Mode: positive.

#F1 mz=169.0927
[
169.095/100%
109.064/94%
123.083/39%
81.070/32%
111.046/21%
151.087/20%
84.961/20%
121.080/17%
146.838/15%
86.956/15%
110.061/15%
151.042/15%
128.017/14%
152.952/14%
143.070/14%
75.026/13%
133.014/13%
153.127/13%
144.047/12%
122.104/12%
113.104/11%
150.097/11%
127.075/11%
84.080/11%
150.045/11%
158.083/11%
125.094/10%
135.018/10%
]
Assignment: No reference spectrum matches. Formula: undetermined. Low-mass fragments fit 84.080 C5H10N+. Observed at 89 s.

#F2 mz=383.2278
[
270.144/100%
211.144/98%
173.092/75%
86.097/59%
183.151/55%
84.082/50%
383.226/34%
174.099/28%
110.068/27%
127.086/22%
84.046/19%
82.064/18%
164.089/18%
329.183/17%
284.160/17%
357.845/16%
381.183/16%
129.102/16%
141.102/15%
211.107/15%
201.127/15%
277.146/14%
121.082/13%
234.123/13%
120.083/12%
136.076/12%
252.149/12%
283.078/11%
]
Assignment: Tentative composition C18H31N4O5+. This scan alone may not settle the call. (p = 0.73). Observed at 90 s.
Peak assignments: 84.082 C5H10N+; 86.097 C5H12N+; 127.086 C6H11N2O+; 129.102 C6H13N2O+; 136.076 C8H10NO+; 141.102 C7H13N2O+; 173.092 C7H13N2O3+; 201.127 C14H17O+ (loss of C4H14N4O4); 211.107 C10H15N2O3+ (loss of C8H16N2O2); 211.144 C11H19N2O2+ (loss of C7H12N2O3); 234.123 C12H16N3O2+ (loss of C6H15NO3); 252.149 C16H18N3+ (loss of C2H13NO5); 270.144 C12H20N3O4+ (loss of C6H11NO); 284.160 C13H22N3O4+ (loss of C5H9NO); 329.183 C14H25N4O5+ (loss of C4H6); 383.226 precursor

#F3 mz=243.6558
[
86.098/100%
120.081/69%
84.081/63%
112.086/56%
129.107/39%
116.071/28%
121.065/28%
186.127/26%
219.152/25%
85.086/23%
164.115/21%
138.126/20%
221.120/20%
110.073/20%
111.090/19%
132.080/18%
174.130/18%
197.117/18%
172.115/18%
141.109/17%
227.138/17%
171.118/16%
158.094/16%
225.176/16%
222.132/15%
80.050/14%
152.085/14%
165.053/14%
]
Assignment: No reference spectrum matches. Formula: undetermined. Observed at 97 s.

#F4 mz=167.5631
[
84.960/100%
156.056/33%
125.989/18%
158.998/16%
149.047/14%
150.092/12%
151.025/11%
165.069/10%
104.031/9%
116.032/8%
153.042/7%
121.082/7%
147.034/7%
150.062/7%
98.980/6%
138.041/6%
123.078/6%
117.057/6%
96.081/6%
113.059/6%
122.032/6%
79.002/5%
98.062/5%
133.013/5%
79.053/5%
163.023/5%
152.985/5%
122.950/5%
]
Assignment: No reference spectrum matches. Formula: undetermined. Observed at 102 s.

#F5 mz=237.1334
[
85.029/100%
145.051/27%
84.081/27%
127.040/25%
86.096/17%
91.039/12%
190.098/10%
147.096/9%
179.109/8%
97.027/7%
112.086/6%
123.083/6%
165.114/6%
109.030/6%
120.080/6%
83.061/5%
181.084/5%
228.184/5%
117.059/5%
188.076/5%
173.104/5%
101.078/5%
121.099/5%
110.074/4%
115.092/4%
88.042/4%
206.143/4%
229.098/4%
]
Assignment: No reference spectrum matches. Formula: undetermined. Low-mass fragments fit 120.080 C8H10N+, 91.039 C3H7O3+, 86.096 C5H12N+, 84.081 C5H10N+, 83.061 C4H7N2+. Commonly read as 86.096 (leucine or isoleucine immonium), 84.081 (lysine or pipecolate immonium), though other structures fit. Observed at 103 s.

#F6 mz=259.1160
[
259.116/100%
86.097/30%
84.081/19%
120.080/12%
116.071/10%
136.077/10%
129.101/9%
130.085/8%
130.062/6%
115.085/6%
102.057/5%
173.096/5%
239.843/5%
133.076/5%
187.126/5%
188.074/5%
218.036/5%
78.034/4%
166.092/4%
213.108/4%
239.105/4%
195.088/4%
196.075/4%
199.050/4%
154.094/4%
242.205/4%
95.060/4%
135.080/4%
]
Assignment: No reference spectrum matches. Formula: undetermined. Low-mass fragments fit 133.076 C8H9N2+, 116.071 C5H10NO2+, 95.060 C5H7N2+, 86.097 C5H12N+, 84.081 C5H10N+, 78.034 C5H4N+. Commonly read as 86.097 (leucine or isoleucine immonium), 84.081 (lysine or pipecolate immonium), though other structures fit. Observed at 102 s.

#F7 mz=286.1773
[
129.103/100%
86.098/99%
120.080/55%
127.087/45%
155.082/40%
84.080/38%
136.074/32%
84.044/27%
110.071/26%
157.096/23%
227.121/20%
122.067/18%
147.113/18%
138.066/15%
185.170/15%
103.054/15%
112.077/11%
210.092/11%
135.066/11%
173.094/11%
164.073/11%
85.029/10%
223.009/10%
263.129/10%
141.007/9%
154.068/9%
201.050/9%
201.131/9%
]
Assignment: Likely formula C13H23N3O4 ([M+H]+, ion C13H24N3O4+). This scan alone may not settle the call. (p = 0.80). Observed at 99 s.
Peak assignments: 84.044 C4H6NO+; 85.029 C4H5O2+; 103.054 C8H7+ (loss of C5H17N3O4); 110.071 C5H8N3+ (loss of C8H16O4); 120.080 C8H10N+ (loss of C5H14N2O4); 127.087 C6H11N2O+ (loss of C7H13NO3); 129.103 C6H13N2O+ (loss of C7H11NO3); 135.066 C5H11O4+ (loss of C8H13N3); 138.066 C6H8N3O+ (loss of C7H16O3); 147.113 C6H15N2O2+ (loss of C7H9NO2); 155.082 C7H11N2O2+ (loss of C6H13NO2); 173.094 C10H11N3+•

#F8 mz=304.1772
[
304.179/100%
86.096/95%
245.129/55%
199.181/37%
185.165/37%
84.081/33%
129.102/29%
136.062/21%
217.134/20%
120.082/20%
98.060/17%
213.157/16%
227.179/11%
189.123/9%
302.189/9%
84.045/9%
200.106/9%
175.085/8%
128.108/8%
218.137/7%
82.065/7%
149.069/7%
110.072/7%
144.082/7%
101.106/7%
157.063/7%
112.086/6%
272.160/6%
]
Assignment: Tentatively N=C(N)NCCCC1NC(=O)C(Cc2ccccc2)NC1=O or a related isomer (C15H21N5O2, [M+H]+). This scan alone may not settle the call. (p = 0.68). Observed at 89 s.
Candidates for C15H21N5O2 [M+H]+, with the chance of each: N=C(N)NCCCC1NC(=O)C(Cc2ccccc2)NC1=O (0.68); other (0.32)
Peak assignments: 82.065 C5H8N+; 84.045 C4H6NO+; 84.081 C5H10N+; 86.096 C5H12N+; 98.060 C5H8NO+; 110.072 C5H8N3+ (loss of C10H14N2O2); 112.086 C5H10N3+ (loss of C10H12N2O2); 120.082 C8H10N+ (loss of C7H12N4O2); 128.108 C7H14NO+ (loss of C8H8N4O); 129.102 C6H13N2O+ (loss of C9H9N3O); 136.062 C5H6N5+ (loss of C10H16O2); 217.134 C13H17N2O+ (loss of C2H5N3O); 245.129 C14H17N2O2+ (loss of CH5N3); 304.179 precursor

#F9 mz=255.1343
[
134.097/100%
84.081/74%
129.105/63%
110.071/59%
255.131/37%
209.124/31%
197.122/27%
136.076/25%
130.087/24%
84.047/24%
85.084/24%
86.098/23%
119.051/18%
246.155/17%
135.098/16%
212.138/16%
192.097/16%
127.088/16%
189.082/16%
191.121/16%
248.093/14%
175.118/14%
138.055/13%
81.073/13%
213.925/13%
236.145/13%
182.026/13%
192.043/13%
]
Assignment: Tentative composition C12H19N2O4+. Some main peaks are unassigned, so the spectrum may be mixed. Observed at 96 s.

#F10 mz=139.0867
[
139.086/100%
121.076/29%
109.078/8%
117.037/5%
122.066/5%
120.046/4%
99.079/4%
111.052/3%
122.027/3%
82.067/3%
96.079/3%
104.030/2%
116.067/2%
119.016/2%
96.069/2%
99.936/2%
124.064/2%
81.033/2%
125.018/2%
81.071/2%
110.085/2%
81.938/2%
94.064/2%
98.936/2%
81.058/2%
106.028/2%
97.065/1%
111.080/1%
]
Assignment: Likely formula C7H10N2O ([M+H]+, ion C7H11N2O+). Observed at 97 s.

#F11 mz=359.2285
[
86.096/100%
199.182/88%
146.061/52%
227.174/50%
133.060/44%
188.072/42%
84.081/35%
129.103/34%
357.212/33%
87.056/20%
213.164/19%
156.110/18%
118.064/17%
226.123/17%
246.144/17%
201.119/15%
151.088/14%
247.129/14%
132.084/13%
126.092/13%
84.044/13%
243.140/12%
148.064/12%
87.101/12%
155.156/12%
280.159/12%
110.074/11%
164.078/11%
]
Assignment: Tentative composition C16H31N4O5+. (p = 0.57). Observed at 85 s.
Candidates for C16H30N4O5 [M+H]+, with the chance of each: Ile-Ile-Asn, CCC(C)C(N)C(=O)NC(C(=O)NC(CC(N)=O)C(=O)O)C(C)CC (0.18); Ile-Leu-Asn, CCC(C)C(N)C(=O)NC(CC(C)C)C(=O)NC(CC(N)=O)C(=O)O (0.11); Leu-Ile-Asn, CCC(C)C(NC(=O)C(N)CC(C)C)C(=O)NC(CC(N)=O)C(=O)O (0.06); Leu-Leu-Asn, CC(C)CC(N)C(=O)NC(CC(C)C)C(=O)NC(CC(N)=O)C(=O)O (0.03); other (0.62)
Peak assignments: 84.044 C4H6NO+; 84.081 C5H10N+; 86.096 C5H12N+; 87.056 C3H7N2O+; 126.092 C7H12NO+; 129.103 C6H13N2O+; 146.061 C9H8NO+; 188.072 C11H10NO2+ (loss of C5H21N3O3); 199.182 C11H23N2O+ (loss of C5H8N2O4); 226.123 C15H16NO+ (loss of CH15N3O4); 246.144 C10H20N3O4+ (loss of C6H11NO); 247.129 C10H19N2O5+ (loss of C6H12N2)

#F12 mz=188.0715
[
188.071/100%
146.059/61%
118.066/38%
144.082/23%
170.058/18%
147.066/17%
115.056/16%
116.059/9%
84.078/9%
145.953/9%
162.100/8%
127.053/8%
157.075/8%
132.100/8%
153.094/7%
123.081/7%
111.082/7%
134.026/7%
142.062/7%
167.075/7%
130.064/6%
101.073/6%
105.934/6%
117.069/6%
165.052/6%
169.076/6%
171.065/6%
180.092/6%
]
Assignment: Ion formula C11H10NO2+; adduct and structure open. Observed at 94 s.

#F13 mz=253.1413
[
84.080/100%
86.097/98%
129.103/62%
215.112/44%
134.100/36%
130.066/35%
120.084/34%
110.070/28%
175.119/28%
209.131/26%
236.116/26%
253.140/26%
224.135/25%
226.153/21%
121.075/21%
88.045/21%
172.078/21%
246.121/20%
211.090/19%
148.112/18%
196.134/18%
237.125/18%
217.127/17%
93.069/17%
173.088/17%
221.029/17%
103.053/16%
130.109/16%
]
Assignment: Tentative composition C10H17N6O2+. Observed at 96 s.

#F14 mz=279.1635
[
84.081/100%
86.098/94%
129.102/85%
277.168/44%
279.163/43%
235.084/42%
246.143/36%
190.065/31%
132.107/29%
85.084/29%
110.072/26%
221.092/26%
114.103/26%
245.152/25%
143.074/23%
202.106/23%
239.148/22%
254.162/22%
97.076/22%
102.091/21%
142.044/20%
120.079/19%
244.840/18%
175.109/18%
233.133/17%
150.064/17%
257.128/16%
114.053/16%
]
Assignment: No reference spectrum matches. Formula: undetermined. Low-mass fragments fit 97.076 C5H9N2+, 86.098 C5H12N+, 84.081 C5H10N+. Commonly read as 86.098 (leucine or isoleucine immonium), 84.081 (lysine or pipecolate immonium), though other structures fit. Observed at 94 s.

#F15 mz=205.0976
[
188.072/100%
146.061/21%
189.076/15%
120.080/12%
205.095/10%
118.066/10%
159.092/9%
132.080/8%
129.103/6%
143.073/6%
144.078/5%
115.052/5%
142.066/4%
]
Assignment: [M+H]+ of C11H12N2O2, probably Tryptophan, NC(Cc1c[nH]c2ccccc12)C(=O)O. Likely class: Indoles and derivatives. This scan alone may not settle the call. (p = 0.81). Observed at 93 s.
Candidates for C11H12N2O2 [M+H]+, with the chance of each: Tryptophan, NC(Cc1c[nH]c2ccccc12)C(=O)O (0.81); other (0.19)
Peak assignments: 118.066 C8H8N+ from *c1c[nH]c2ccccc12; 146.061 C9H8NO+ (loss of C2H5NO); 159.092 C10H11N2+ tryptophan immonium; 188.072 C11H10NO2+ (loss of NH3)

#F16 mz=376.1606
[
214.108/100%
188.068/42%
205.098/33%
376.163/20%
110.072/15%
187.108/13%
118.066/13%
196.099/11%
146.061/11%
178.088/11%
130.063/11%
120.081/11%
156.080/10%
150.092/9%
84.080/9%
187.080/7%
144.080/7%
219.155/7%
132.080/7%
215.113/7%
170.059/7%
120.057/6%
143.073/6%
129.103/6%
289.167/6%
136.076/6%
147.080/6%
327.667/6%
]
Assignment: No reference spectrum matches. Formula: undetermined. Precursor loses C6H10O5 to 214.108. Low-mass fragments fit 156.080 C11H10N+, 150.092 C9H12NO+, 136.076 C8H10NO+, 129.103 C6H13N2O+, 120.081 C8H10N+, 118.066 C8H8N+, 84.080 C5H10N+. Observed at 86 s.

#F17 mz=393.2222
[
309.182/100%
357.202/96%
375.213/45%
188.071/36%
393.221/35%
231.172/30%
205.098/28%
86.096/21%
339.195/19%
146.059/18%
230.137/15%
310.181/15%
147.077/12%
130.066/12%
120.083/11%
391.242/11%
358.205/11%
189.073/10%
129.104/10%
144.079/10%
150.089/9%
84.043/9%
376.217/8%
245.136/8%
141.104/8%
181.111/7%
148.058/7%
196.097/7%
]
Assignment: Tentative composition C17H33N2O8+. This scan alone may not settle the call. (p = 0.63). Observed at 86 s.
Peak assignments: 86.096 C5H12N+; 130.066 C9H8N+; 147.077 C5H11N2O3+; 188.071 C11H10NO2+; 196.097 C10H14NO3+ (loss of C7H19NO5); 205.098 C11H13N2O2+ (loss of C6H20O6); 231.172 C11H23N2O3+ (loss of C6H10O5); 309.182 C16H25N2O4+ (loss of CH8O4); 357.202 C17H29N2O6+ (loss of 2 H2O); 375.213 C17H31N2O7+ (loss of H2O); 393.221 precursor

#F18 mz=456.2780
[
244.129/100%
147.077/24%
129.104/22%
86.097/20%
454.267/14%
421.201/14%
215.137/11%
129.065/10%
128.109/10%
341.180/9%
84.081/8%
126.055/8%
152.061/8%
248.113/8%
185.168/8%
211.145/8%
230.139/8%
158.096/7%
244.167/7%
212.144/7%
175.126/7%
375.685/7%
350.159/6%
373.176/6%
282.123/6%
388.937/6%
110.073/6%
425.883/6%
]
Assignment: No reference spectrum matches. Formula: undetermined. Low-mass fragments fit 147.077 C5H11N2O3+, 86.097 C5H12N+, 84.081 C5H10N+. Commonly read as 86.097 (leucine or isoleucine immonium), though other structures fit. Observed at 98 s.

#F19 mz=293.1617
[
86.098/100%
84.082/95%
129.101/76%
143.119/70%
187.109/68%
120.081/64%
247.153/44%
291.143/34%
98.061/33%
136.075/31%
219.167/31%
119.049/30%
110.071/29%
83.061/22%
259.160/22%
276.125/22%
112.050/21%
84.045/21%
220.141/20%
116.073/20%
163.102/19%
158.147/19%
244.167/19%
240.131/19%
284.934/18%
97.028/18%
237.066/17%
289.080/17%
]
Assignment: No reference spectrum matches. Formula: undetermined. Low-mass fragments fit 143.119 C7H15N2O+, 120.081 C8H10N+, 112.050 C4H6N3O+, 84.082 C5H10N+, 84.045 C4H6NO+, 83.061 C4H7N2+. Commonly read as 120.081 (phenylalanine immonium), 84.082 (lysine or pipecolate immonium), 84.045 (glutamate or glutamine fragment), though other structures fit. Observed at 93 s.

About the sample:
Source: Eggerthella lenta
MS platform: maXis
Preparation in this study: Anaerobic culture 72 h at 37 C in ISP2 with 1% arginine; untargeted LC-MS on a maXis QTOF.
Strain: DSM2243UCSF
Medium: ISP2 with 1% arginine
Time: 72 h
Method: maXis
Setting: anaerobic, 37 C
Data set: UCSF E lenta cultures of 30 isolates
